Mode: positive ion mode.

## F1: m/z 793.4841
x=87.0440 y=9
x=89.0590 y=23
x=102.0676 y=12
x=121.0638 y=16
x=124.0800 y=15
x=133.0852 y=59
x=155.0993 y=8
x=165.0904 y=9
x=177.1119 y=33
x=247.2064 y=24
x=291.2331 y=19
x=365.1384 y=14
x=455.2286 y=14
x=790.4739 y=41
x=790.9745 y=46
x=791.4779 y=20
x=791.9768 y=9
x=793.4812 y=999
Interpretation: Fragments with one fitting formula: 89.0590 C4H9O2+, 87.0440 C4H7O2+. Formula: undetermined. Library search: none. It comes off at 6.4 min.

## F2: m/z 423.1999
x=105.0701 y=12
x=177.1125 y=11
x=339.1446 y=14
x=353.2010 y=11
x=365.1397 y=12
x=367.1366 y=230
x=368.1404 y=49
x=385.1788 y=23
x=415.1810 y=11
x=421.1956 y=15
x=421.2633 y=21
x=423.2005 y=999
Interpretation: Likely formula C20H32O8 ([M+Na]+, ion C20H32NaO8+). Another ion of the same compound would help confirm this. It comes off at 6.6 min.
Assigned peaks: 105.0701 C8H9+ | 177.1125 C8H17O4+ | 367.1366 C16H24NaO8+ (loss of C4H8)

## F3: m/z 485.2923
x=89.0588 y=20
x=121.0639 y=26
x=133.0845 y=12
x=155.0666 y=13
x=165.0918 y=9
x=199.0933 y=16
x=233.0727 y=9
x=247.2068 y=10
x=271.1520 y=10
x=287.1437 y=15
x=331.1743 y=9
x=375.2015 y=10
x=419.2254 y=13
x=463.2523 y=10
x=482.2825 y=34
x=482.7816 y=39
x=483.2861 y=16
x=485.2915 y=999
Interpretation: Best ion formula, uncertain: C22H46O9P+. This scan alone may not settle the call. It comes off at 6.6 min.

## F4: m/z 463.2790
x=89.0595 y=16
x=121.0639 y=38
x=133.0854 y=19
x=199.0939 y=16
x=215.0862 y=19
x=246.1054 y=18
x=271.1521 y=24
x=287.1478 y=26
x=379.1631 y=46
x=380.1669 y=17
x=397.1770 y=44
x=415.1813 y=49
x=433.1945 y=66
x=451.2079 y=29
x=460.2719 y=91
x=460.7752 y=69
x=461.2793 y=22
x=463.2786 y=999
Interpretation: Fragments with one fitting formula: 89.0595 C4H9O2+. Formula: undetermined. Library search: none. It comes off at 6.6 min.

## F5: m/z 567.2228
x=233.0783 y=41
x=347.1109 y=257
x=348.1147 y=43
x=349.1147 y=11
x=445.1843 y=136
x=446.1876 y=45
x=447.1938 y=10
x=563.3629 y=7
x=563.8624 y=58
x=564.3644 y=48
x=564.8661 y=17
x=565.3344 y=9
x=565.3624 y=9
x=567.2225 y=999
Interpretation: Best ion formula, uncertain: C29H36NaO10+. This scan alone may not settle the call. It comes off at 6.6 min.
Assigned peaks: 233.0783 C11H14NaO4+ | 567.2225 C29H36NaO10+ (precursor)

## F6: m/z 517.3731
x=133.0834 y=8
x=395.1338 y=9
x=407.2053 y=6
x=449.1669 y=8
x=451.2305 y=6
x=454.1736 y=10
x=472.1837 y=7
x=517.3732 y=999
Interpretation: Composition C26H54NaO8+; not identified further. Another ion of the same compound would help confirm this. It comes off at 6.6 min.

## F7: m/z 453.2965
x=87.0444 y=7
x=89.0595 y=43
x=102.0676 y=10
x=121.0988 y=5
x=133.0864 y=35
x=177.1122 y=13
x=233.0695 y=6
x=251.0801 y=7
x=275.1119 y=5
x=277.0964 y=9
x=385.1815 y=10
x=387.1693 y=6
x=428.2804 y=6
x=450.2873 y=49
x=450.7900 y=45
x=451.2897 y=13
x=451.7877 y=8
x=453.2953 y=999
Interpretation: Fragments with one fitting formula: 89.0595 C4H9O2+, 87.0444 C4H7O2+. Formula: undetermined. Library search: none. It comes off at 6.7 min.

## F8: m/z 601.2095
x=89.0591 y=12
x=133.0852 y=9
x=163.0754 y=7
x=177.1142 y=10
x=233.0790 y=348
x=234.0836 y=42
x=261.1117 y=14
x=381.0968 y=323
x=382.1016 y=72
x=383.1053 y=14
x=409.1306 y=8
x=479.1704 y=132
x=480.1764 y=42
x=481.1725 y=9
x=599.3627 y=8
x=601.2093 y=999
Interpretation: Formula candidates: C22H37N2O17+, score 0.08. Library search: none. It comes off at 6.8 min.

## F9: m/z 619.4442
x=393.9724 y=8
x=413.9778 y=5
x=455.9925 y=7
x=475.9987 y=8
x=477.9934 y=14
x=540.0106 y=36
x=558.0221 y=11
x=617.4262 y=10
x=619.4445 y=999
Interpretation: Best ion formula, uncertain: C31H64NaO10+. Another ion of the same compound would help confirm this. It comes off at 6.8 min.

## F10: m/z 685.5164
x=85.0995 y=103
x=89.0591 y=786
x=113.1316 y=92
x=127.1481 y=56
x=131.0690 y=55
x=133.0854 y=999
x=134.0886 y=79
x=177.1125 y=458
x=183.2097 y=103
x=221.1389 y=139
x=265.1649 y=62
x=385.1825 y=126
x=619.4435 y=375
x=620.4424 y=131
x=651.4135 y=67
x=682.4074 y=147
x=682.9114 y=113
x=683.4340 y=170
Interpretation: Likely formula C35H72O12 ([M+H]+, ion C35H73O12+). Likely class: Organooxygen compounds. It comes off at 6.9 min.
Assigned peaks: 85.0995 C6H13+ | 89.0591 C4H9O2+ | 113.1316 C8H17+ | 127.1481 C9H19+ | 131.0690 C6H11O3+ | 133.0854 C6H13O3+ | 177.1125 C8H17O4+ | 183.2097 C13H27+ | 221.1389 C10H21O5+ | 265.1649 C12H25O6+ | 619.4435 C33H63O10+ (loss of C2H10O2)
Candidates for C35H72O12 [M+H]+, with the chance of each: CCCCCCCCCCCCCOCCOCCOCCOCCOCCOCCOCCOCCOCCOCCOCCO 0.42 | CC(C)CCCCCCCCCCOCCOCCOCCOCCOCCOCCOCCOCCOCCOCCOCCO 0.05 | none of these 0.53

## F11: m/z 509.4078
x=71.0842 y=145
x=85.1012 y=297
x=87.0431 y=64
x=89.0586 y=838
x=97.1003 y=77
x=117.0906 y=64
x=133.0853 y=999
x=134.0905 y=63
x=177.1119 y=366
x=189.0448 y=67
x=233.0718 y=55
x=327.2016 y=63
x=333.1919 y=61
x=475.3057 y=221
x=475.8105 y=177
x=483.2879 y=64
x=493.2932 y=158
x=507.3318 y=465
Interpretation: Best ion formula, uncertain: C27H57O8+. It comes off at 6.9 min.
Assigned peaks: 71.0842 C5H11+ | 85.1012 C6H13+ | 87.0431 C4H7O2+ | 97.1003 C7H13+ | 117.0906 C6H13O2+ | 327.2016 C14H31O8+ (loss of C13H26)
Candidates for C27H56O8 [M+H]+, with the chance of each: CCCCCCCCCCCCCOCCOCCOCCOCCOCCOCCOCCO 0.18 | CC(C)CCCCCCCCCCOCCOCCOCCOCCOCCOCCOCCO 0.09 | none of these 0.73

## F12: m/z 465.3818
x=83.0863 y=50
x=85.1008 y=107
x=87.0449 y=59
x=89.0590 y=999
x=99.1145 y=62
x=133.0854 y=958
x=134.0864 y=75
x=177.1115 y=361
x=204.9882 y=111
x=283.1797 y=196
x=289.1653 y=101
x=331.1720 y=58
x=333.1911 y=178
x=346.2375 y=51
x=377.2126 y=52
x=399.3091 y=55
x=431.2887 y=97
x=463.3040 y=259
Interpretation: Likely formula C25H52O7 ([M+H]+, ion C25H53O7+). This scan alone may not settle the call. It comes off at 6.9 min.
Assigned peaks: 83.0863 C6H11+ | 85.1008 C6H13+ | 87.0449 C4H7O2+ | 399.3091 C23H43O5+ (loss of C2H10O2)
Candidates for C25H52O7 [M+H]+, with the chance of each: CCCCCCCCCCCCCOCCOCCOCCOCCOCCOCCO 0.27 | CC(C)CCCCCCCCCCOCCOCCOCCOCCOCCOCCO 0.04 | none of these 0.69

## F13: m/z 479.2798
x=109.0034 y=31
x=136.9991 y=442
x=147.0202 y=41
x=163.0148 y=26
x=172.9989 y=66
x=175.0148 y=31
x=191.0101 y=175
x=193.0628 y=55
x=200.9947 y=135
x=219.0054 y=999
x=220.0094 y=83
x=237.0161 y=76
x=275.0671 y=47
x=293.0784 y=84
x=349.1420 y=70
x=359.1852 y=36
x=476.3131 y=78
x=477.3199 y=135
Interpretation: Formula candidates: C23H44O8P+, score 0.33. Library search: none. It comes off at 7.0 min.

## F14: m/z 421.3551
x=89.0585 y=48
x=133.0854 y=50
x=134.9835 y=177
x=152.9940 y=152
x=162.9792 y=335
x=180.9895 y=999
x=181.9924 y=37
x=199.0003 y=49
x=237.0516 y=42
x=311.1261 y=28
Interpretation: Best ion formula, uncertain: C23H49O6+. Much of the strong signal is not assigned to this ion. It comes off at 7.0 min.

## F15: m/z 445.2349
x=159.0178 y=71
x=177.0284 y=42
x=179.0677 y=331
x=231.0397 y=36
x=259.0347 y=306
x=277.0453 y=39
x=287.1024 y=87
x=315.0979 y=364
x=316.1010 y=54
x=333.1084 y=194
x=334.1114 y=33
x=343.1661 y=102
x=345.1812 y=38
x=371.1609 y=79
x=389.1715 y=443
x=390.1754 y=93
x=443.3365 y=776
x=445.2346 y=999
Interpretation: Best ion formula, uncertain: C20H39NaO7P+. It comes off at 7.0 min.
Assigned peaks: 159.0178 C4H9NaO3P+ | 177.0284 C4H11NaO4P+ | 179.0677 C8H12NaO3+ | 259.0347 C8H13NaO6P+ (loss of C12H26O) | 277.0453 C8H15NaO7P+ (loss of C12H24) | 287.1024 C11H21NaO5P+ (loss of C9H18O2) | 315.0979 C12H21NaO6P+ (loss of C8H18O) | 333.1084 C12H23NaO7P+ (loss of C8H16) | 371.1609 C16H29NaO6P+ (loss of C4H10O) | 389.1715 C16H31NaO7P+ (loss of C4H8) | 445.2346 C20H39NaO7P+ (precursor)

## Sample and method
Sample origin: Homo sapiens
Instrument: maXis
Study design: Pregnant participants took a probiotic supplement intended to promote a vaginal microbiome associated with lower risk of spontaneous preterm birth. Vaginal swabs, rectal swabs and urine were collected before and after supplementation and profiled by untargeted LC-MS/MS.
Run details: treatment: after probiotic supplement; method: C18 RP-UHPLC, positive, Bruker maXis Impact; material: rectal swab; clinical group: pregnant
Study: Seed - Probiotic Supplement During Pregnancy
